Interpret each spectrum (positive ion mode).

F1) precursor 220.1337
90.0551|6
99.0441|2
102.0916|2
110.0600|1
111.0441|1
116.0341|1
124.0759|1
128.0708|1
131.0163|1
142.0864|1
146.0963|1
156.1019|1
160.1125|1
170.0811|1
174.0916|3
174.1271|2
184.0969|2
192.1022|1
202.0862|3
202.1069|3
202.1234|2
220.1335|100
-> Ion C13H18NO2+, likely [M+H]+ of C13H17NO2; structure open. (p = 0.77). It comes off at 1.8 min.
Fragment ions: 220.1335 C13H18NO2+ (precursor); 202.1234 C13H16NO+ loss of H2O; 192.1022 C11H14NO2+ loss of C2H4; 174.0916 C11H12NO+ loss of C2H6O; 160.1125 C11H14N+ loss of C2H4O2; 156.1019 C8H14NO2+ loss of C5H4; 146.0963 C10H12N+ loss of C3H6O2; 142.0864 C7H12NO2+ loss of C6H6; 128.0708 C6H10NO2+ loss of C7H8; 124.0759 C7H10NO+ loss of C6H8O; 111.0441 C6H7O2+ loss of C7H11N; 110.0600 C6H8NO+ loss of C7H10O; 102.0916 C5H12NO+ loss of C8H6O; 99.0441 C5H7O2+ loss of C8H11N; 90.0551 C3H8NO2+ loss of C10H10

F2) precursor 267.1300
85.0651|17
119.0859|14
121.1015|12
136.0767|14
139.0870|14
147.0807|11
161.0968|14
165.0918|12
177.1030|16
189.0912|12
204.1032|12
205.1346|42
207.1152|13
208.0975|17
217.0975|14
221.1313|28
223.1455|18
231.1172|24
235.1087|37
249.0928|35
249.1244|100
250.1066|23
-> By mass alone: 139.0870 C7H11N2O+, 85.0651 C5H9O+. It comes off at 1.9 min.

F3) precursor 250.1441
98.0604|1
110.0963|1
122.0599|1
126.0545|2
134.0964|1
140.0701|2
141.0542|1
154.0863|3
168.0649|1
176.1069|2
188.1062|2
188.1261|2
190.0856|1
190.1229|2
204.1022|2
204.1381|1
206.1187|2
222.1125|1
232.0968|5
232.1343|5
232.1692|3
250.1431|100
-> Composition C14H20NO3+; not identified further. (p = 1.00). It comes off at 1.8 min.
Fragment ions: 250.1431 C14H20NO3+ (precursor); 232.1343 C14H18NO2+ loss of H2O; 222.1125 C12H16NO3+ loss of C2H4; 206.1187 C12H16NO2+ loss of C2H4O; 204.1381 C13H18NO+ loss of CH2O2; 204.1022 C12H14NO2+ loss of C2H6O; 190.1229 C12H16NO+ loss of C2H4O2; 176.1069 C11H14NO+ loss of C3H6O2; 168.0649 C8H10NO3+ loss of C6H10; 154.0863 C8H12NO2+ loss of C6H8O; 141.0542 C7H9O3+ loss of C7H11N; 140.0701 C7H10NO2+ loss of C7H10O; 134.0964 C9H12N+ loss of C5H8O3; 126.0545 C6H8NO2+ loss of C8H12O; 122.0599 C7H8NO+ loss of C7H12O2; 110.0963 C7H12N+ loss of C7H8O3; 98.0604 C5H8NO+ loss of C9H12O2

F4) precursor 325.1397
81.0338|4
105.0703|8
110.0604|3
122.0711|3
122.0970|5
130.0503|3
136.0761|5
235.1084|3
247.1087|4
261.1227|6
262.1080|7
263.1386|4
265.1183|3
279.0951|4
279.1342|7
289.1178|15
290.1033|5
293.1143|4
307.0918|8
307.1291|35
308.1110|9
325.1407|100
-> Ion C15H21N2O6+, likely [M+H]+ of C15H20N2O6; structure open. (p = 0.72). It comes off at 2.1 min.
Fragment ions: 325.1407 C15H21N2O6+ (precursor); 307.1291 C15H19N2O5+ loss of H2O; 293.1143 C14H17N2O5+ loss of CH4O; 290.1033 C15H16NO5+ loss of H2O + NH3; 279.1342 C14H19N2O4+ loss of CH2O2; 265.1183 C13H17N2O4+ loss of C2H4O2; 263.1386 C14H19N2O3+ loss of CH2O3; 262.1080 C14H16NO4+ loss of CH5NO2; 247.1087 C13H15N2O3+ loss of C2H6O3; 235.1084 C12H15N2O3+ loss of C3H6O3; 136.0761 C8H10NO+ loss of C7H11NO5; 130.0503 C5H8NO3+ loss of C10H13NO3; 122.0970 C8H12N+; 110.0604 C6H8NO+; 105.0703 C8H9+; 81.0338 C5H5O+

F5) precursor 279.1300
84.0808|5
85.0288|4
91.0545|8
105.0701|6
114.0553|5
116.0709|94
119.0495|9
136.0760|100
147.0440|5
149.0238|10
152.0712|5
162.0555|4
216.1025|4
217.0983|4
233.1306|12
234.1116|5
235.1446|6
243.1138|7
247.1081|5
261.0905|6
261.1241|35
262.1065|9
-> By mass alone: 136.0760 C8H10NO+, 116.0709 C5H10NO2+, 105.0701 C8H9+, 91.0545 C7H7+, 84.0808 C5H10N+. It comes off at 2.1 min.

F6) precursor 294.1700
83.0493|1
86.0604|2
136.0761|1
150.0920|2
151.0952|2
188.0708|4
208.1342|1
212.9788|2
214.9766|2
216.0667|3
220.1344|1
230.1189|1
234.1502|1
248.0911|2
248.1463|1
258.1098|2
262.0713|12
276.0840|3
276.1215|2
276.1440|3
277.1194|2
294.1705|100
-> Composition C16H24NO4+; not identified further. This scan alone may not settle the call. It comes off at 2.2 min.

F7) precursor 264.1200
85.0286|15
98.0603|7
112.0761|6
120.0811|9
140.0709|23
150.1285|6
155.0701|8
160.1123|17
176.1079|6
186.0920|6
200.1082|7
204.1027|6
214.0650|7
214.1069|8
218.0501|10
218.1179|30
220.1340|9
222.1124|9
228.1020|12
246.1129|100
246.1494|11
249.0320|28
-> By mass alone: 150.1285 C10H16N+, 140.0709 C7H10NO2+, 120.0811 C8H10N+, 112.0761 C6H10NO+, 98.0603 C5H8NO+, 85.0286 C4H5O2+. It comes off at 2.1 min.

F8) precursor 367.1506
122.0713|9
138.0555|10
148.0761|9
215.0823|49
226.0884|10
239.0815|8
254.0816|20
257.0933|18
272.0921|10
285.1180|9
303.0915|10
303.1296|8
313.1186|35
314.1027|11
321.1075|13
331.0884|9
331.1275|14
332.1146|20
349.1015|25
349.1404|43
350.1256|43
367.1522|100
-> Ion C17H23N2O7+, likely [M+H]+ of C17H22N2O7; structure open. (p = 0.88). It comes off at 1.9 min.
Fragment ions: 367.1522 C17H23N2O7+ (precursor); 349.1404 C17H21N2O6+ loss of H2O; 314.1027 C17H16NO5+ loss of 2 H2O + NH3; 313.1186 C17H17N2O4+ loss of 3 H2O; 272.0921 C15H14NO4+ loss of C2H9NO3; 257.0933 C14H13N2O3+ loss of C3H10O4; 254.0816 C15H12NO3+ loss of C2H11NO4; 239.0815 C14H11N2O2+ loss of C3H12O5; 215.0823 C12H11N2O2+ loss of C5H12O5; 148.0761 C9H10NO+; 138.0555 C7H8NO2+

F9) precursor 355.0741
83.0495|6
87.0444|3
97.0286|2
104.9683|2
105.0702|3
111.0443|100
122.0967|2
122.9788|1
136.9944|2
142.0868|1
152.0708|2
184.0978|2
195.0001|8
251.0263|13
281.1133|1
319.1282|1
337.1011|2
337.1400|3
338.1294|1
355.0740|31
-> By mass alone: 111.0443 C6H7O2+, 83.0495 C5H7O+. Formula candidates: C9H15N4O11+ 0.49. It comes off at 2.1 min.

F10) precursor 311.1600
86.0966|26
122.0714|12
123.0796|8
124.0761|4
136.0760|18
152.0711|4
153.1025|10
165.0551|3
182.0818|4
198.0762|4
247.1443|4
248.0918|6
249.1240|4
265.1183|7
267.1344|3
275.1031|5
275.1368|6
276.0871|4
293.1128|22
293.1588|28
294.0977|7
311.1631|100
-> Reads as metal adduct ion. (p = 0.55). It comes off at 1.8 min.

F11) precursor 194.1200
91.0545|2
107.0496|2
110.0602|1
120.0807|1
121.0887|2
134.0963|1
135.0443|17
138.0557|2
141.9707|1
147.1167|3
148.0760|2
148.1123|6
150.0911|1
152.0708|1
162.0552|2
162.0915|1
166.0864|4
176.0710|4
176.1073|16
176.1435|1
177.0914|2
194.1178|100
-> Ion C11H16NO2+, likely [M+H]+ of C11H15NO2; structure open. (p = 0.82). It comes off at 1.8 min.
Fragment ions: 194.1178 C11H16NO2+ (precursor); 177.0914 C11H13O2+ loss of NH3; 176.1073 C11H14NO+ loss of H2O; 166.0864 C9H12NO2+ loss of C2H4; 162.0915 C10H12NO+ loss of CH4O; 152.0708 C8H10NO2+ loss of C3H6; 150.0911 C9H12NO+ loss of C2H4O; 148.1123 C10H14N+ loss of CH2O2; 148.0760 C9H10NO+ loss of C2H6O; 138.0557 C7H8NO2+ loss of C4H8; 135.0443 C8H7O2+ loss of C3H9N; 120.0807 C8H10N+ loss of C3H6O2; 110.0602 C6H8NO+ loss of C5H8O; 107.0496 C7H7O+ loss of C4H9NO; 91.0545 C7H7+ loss of C4H9NO2

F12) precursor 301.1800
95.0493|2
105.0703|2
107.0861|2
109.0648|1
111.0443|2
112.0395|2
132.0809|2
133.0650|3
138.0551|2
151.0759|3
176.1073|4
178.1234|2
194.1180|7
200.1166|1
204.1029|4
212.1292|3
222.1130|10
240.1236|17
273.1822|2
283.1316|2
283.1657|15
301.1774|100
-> By mass alone: 151.0759 C9H11O2+, 111.0443 C6H7O2+, 109.0648 C7H9O+, 107.0861 C8H11+, 105.0703 C8H9+, 95.0493 C6H7O+. It comes off at 2.0 min.

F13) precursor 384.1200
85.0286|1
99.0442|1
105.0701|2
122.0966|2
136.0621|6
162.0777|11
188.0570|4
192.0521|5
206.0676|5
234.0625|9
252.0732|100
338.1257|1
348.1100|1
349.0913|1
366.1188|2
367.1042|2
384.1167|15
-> By mass alone: 162.0777 C7H8N5+, 136.0621 C5H6N5+. It comes off at 2.0 min.

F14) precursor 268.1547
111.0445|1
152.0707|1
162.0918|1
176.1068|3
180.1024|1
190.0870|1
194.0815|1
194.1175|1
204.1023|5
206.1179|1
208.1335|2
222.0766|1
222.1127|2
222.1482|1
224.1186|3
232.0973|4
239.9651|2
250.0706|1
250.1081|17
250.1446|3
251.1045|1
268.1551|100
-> Composition C14H22NO4+; not identified further. It comes off at 1.9 min.

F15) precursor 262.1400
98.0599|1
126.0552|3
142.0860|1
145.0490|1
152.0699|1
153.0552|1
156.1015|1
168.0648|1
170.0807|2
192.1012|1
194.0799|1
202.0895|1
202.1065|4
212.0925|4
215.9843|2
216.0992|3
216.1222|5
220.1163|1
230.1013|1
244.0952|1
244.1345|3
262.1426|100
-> Neutral losses: C2H6O to 216.0992. By mass alone: 153.0552 C8H9O3+, 126.0552 C6H8NO2+, 98.0599 C5H8NO+. It comes off at 1.8 min.

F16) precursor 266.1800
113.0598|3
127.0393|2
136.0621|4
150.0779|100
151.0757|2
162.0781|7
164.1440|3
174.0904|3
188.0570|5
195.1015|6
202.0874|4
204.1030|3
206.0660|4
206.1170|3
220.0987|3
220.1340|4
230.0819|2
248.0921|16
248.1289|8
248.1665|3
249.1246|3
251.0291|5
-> Unknown. It comes off at 2.0 min.

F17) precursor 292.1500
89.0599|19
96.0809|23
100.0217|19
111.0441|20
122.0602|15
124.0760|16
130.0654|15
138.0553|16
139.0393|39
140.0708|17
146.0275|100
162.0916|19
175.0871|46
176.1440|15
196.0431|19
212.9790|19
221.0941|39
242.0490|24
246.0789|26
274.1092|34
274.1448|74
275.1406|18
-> By mass alone: 140.0708 C7H10NO2+, 130.0654 C9H8N+, 124.0760 C7H10NO+, 111.0441 C6H7O2+, 96.0809 C6H10N+, 89.0599 C4H9O2+. It comes off at 2.2 min.

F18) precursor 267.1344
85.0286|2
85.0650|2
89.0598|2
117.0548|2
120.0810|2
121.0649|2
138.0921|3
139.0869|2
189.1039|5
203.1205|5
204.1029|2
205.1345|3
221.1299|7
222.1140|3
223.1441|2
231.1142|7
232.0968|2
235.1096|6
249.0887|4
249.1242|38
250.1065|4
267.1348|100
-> Ion C13H19N2O4+, likely [M+H]+ of C13H18N2O4; structure open. (p = 0.74). It comes off at 2.2 min.
Fragment ions: 267.1348 C13H19N2O4+ (precursor); 249.1242 C13H17N2O3+ loss of H2O; 232.0968 C13H14NO3+ loss of H2O + NH3; 231.1142 C13H15N2O2+ loss of 2 H2O; 223.1441 C12H19N2O2+ loss of CO2; 221.1299 C12H17N2O2+ loss of CH2O2; 205.1345 C12H17N2O+ loss of CH2O3; 204.1029 C12H14NO2+ loss of CH5NO2; 139.0869 C7H11N2O+ loss of C6H8O3; 138.0921 C8H12NO+ loss of C5H7NO3; 121.0649 C8H9O+ loss of C5H10N2O3; 120.0810 C8H10N+ loss of C5H9NO4; 117.0548 C5H9O3+ loss of C8H10N2O; 89.0598 C4H9O2+ loss of C9H10N2O2; 85.0650 C5H9O+ loss of C8H10N2O3; 85.0286 C4H5O2+ loss of C9H14N2O2

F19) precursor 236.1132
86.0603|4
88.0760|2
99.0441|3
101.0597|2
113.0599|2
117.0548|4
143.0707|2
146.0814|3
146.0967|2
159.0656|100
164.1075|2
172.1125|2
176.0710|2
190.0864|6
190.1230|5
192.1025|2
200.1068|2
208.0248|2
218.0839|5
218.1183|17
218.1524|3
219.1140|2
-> Likely triacetin, CC(=O)OCC(COC(C)=O)OC(C)=O (C9H14O6, [M+NH4]+). (p = 0.80). It comes off at 1.9 min.
Ranked candidates for C9H14O6 [M+NH4]+: triacetin, CC(=O)OCC(COC(C)=O)OC(C)=O (80%); 1,1-diacetyloxypropan-2-yl acetate, CC(=O)OC(C)C(OC(C)=O)OC(C)=O (4%); not listed (16%)
Fragment ions: 159.0656 C7H11O4+ loss of C2H7NO2

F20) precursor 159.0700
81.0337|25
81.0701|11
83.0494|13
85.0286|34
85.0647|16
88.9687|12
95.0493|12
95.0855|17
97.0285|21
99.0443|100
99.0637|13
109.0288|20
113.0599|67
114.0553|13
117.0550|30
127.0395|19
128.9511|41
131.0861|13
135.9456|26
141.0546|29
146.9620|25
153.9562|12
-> Reads as inorganic or metal-containing ion. This scan alone may not settle the call. (p = 0.78). It comes off at 2.1 min.

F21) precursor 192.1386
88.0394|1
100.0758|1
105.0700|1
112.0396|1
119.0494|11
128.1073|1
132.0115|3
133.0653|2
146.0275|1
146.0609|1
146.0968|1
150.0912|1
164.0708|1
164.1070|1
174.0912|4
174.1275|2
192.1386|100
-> Likely DEET, CCN(CC)C(=O)c1cccc(C)c1 (C12H17NO, [M+H]+). Likely class: Benzene and substituted derivatives. (p = 0.77). It comes off at 1.9 min.
Ranked candidates for C12H17NO [M+H]+: DEET, CCN(CC)C(=O)c1cccc(C)c1 (77%); not listed (23%)
Fragment ions: 192.1386 C12H18NO+ (precursor); 174.1275 C12H16N+ loss of H2O; 164.1070 C10H14NO+ loss of C2H4; 150.0912 C9H12NO+ loss of C3H6; 146.0968 C10H12N+ loss of C2H6O; 133.0653 C9H9O+ loss of C3H9N; 128.1073 C7H14NO+ loss of C5H4; 119.0494 C8H7O+ from *C(=O)c1cccc(C)c1; 105.0700 C8H9+ loss of C4H9NO; 100.0758 C5H10NO+ from *C(=O)N(CC)CC

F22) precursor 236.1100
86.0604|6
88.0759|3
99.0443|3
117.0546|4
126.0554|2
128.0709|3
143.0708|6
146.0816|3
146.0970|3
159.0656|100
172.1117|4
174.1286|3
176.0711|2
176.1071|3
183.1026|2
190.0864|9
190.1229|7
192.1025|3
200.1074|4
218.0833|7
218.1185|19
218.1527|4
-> By mass alone: 86.0604 C4H8NO+. It comes off at 2.0 min.

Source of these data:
Source given for the study: environmental samples
Instrument: Q Exactive
Material: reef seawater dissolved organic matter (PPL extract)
Extract: solid-phase extraction (PPL)
Setting: coral reef, Moorea
Data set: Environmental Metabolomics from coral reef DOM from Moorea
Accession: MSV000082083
